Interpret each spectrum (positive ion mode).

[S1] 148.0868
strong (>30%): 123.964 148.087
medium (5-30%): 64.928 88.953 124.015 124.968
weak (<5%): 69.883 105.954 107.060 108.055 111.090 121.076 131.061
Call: Tentative composition C8H10N3+. A better scan would help confirm this. Much of the strong signal is not assigned to this ion. Elutes at 435 s.

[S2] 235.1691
strong (>30%): 235.169 [C15H23O2+ precursor]
medium (5-30%): 57.070 [C4H9+] 117.997 179.107 [C11H15O2+ (loss of C4H8)]
weak (<5%): 58.961 99.987 123.044 [C7H7O2+] 141.986 195.127 211.985
Call: Likely 3,5-Ditert-butyl-4-hydroxybenzaldehyde, CC(C)(C)c1cc(C=O)cc(C(C)(C)C)c1O (C15H22O2, [M+H]+). (p = 0.87). Elutes at 439 s.
Chance of each structure for C15H22O2 [M+H]+: 3,5-Ditert-butyl-4-hydroxybenzaldehyde, CC(C)(C)c1cc(C=O)cc(C(C)(C)C)c1O, p=0.87; 3,5-Di-tert-butylsalicylaldehyde, CC(C)(C)c1cc(C=O)c(O)c(C(C)(C)C)c1, p=0.06; other, p=0.07

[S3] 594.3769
strong (>30%): 184.073 [C5H15NO4P+]
medium (5-30%): 86.097 [C5H12N+] 104.107 [C5H14NO+]
weak (<5%): 60.081 97.108 124.999 142.922 171.817 175.196 207.174 331.026 584.310
Call: A weak lead: PC 21:1;O, C29H56NO9P, [M+H]+. (p = 0.53). Elutes at 447 s.

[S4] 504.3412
strong (>30%): 104.107 [C5H14NO+] 445.268 [C21H43NaO6P+ (loss of C3H9N)]
medium (5-30%): 86.096 [C5H12N+] 446.273 504.340 [C24H52NNaO6P+ precursor]
weak (<5%): 58.946 80.033 134.110 146.982 150.817 151.099
Call: A weak lead: LPC O-16:0, C24H52NO6P, [M+Na]+. (p = 0.64). Elutes at 435 s.

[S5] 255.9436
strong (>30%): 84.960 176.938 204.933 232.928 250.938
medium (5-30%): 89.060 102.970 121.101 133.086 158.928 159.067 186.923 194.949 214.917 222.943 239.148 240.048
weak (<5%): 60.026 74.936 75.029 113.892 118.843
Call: Likely inorganic or metal-containing ion. (p = 0.80). Elutes at 443 s.

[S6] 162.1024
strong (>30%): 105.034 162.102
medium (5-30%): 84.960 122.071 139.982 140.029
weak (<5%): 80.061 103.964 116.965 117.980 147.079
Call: Tentative composition C9H12N3+. A better scan would help confirm this. Elutes at 450 s.

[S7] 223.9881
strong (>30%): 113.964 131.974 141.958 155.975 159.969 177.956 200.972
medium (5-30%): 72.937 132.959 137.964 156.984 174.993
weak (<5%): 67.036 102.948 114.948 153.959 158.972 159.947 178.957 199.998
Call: Likely inorganic or metal-containing ion. (p = 0.80). Elutes at 431 s.

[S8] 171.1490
strong (>30%): 72.045 [C3H6NO+ (loss of C6H13N)] 88.953 89.071 [C3H9N2O+ (loss of C6H10)] 100.112 [C6H14N+ (loss of C3H5NO)] 171.149 [C9H19N2O+ precursor]
medium (5-30%): 83.086 [C6H11+ (loss of C3H8N2O)] 106.963 124.974 130.966 148.977
weak (<5%): 55.055 72.081 84.960 89.940 101.115 125.961 128.143 130.007 142.146 148.943
Call: C9H19N2O+; most likely C9H18N2O as [M+H]+. No structure assigned. (p = 0.89). Elutes at 430 s.
Chance of each structure for C9H18N2O [M+H]+: 3-Cyclohexyl-1,1-dimethylurea, CN(C)C(=O)NC1CCCCC1, p=0.32; 1-Cyclohexyl-3-ethylurea, CCNC(=O)NC1CCCCC1, p=0.04; other, p=0.64

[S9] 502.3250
strong (>30%): 104.107 [C5H14NO+] 443.251
medium (5-30%): 86.097 [C5H12N+] 90.977 91.928 191.003 216.860 220.934 287.958 417.849 502.330 [C24H50NNaO6P+ precursor]
weak (<5%): 80.008
Call: C24H50NNaO6P+; most likely C24H50NO6P as [M+Na]+. No structure assigned. (p = 0.96). Elutes at 438 s.

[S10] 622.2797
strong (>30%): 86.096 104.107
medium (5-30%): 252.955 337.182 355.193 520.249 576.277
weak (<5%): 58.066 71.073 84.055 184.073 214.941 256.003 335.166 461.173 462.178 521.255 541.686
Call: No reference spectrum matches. No formula scored well. Low-mass fragments fit 104.107 C5H14NO+, 86.096 C5H12N+. Often a marker: 104.107 (choline); isomers are possible. Elutes at 435 s.

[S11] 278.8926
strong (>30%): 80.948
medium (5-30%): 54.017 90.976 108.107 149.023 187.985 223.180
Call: Likely inorganic or metal-containing ion. A better scan would help confirm this. (p = 0.75). Elutes at 448 s.

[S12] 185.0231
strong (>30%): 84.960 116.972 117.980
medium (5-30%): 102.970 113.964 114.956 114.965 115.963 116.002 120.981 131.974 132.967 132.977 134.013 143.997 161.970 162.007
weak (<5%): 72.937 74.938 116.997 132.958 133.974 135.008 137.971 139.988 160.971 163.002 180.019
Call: Likely inorganic or metal-containing ion. (p = 0.80). Elutes at 452 s.

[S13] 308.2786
strong (>30%): 89.060 151.096 [C6H15O4+]
medium (5-30%): 54.051 57.070 [C4H9+] 71.086 [C5H11+] 85.101 [C6H13+] 86.049 86.097 104.107 107.071 [C4H11O3+] 133.086 149.013 151.086 169.046 169.118 184.073 190.093 196.164 240.100 256.005 265.875 291.252 [C16H35O4+ (loss of NH3)]
Call: Tentative composition C16H38NO4+. (p = 0.66). Elutes at 433 s.

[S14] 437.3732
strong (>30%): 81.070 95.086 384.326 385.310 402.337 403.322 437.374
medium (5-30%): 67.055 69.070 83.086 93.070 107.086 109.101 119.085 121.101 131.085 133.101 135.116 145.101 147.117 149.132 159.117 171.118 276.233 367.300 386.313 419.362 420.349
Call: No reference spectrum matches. Ranked ion formulas (unconfirmed): C26H49N2O3+ 0.96. Top candidate: [M+H]+ of C26H48N2O3. Under C26H49N2O3+: fragment formulas: 420.349 C26H46NO3+, 419.362 C26H47N2O2+, 402.337 C26H44NO2+, 384.326 C26H42NO+, 276.233 C18H30NO+, 171.118 C13H15+, 159.117 C12H15+, 149.132 C11H17+, 147.117 C11H15+, 145.101 C11H13+, 135.116 C10H15+, 133.101 C10H13+, 131.085 C10H11+, 121.101 C9H13+, 119.085 C9H11+, 109.101 C8H13+, 107.086 C8H11+, 95.086 C7H11+, 93.070 C7H9+, 83.086 C6H11+, 81.070 C6H9+, 69.070 C5H9+, 67.055 C5H7+. Mass differences fit H2O + NH3 to 402.337. Elutes at 445 s.

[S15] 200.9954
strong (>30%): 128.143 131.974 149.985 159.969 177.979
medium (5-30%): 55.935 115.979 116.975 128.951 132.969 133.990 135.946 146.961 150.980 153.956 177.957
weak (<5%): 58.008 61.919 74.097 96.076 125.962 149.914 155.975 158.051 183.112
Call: Likely inorganic or metal-containing ion. (p = 0.80). Elutes at 452 s.

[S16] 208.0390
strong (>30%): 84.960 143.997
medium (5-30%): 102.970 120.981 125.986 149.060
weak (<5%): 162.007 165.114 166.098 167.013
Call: Reads as calcium adduct ion (CaC7H10N3O2+). (p = 0.80). Elutes at 446 s.

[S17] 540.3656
strong (>30%): 104.107 [C5H14NO+] 184.073 [C5H15NO4P+]
medium (5-30%): 86.096 [C5H12N+] 540.366 [C26H55NO8P+ precursor]
weak (<5%): 91.928 124.999 229.912 272.963
Call: A weak lead: LPC 18:0;O, C26H54NO8P, [M+H]+. (p = 0.83). Elutes at 432 s.

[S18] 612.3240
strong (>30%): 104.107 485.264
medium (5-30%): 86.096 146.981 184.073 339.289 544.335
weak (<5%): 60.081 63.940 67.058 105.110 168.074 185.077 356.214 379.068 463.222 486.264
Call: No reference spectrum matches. No formula scored well. Low-mass fragments fit 104.107 C5H14NO+, 86.096 C5H12N+. Often a marker: 104.107 (choline); isomers are possible. Elutes at 437 s.

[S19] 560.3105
strong (>30%): 104.107 [C5H14NO+]
medium (5-30%): 86.096 [C5H12N+] 501.238 [C23H43KO7P+ (loss of C3H9N)]
weak (<5%): 50.069 105.110 127.090 130.158 141.870 179.085
Call: Likely the lipid LPC 18:1 (C26H52NO7P, [M+K]+). (p = 0.89). Elutes at 437 s.

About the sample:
Organism or sample type: Homo sapiens
Instrument: Q Exactive
Sample metadata: material: serum (NIST SRM 1950); method: Kinetex 2.6 um C18; dose: dilution factor 5; extract: 80% ethanol
Project: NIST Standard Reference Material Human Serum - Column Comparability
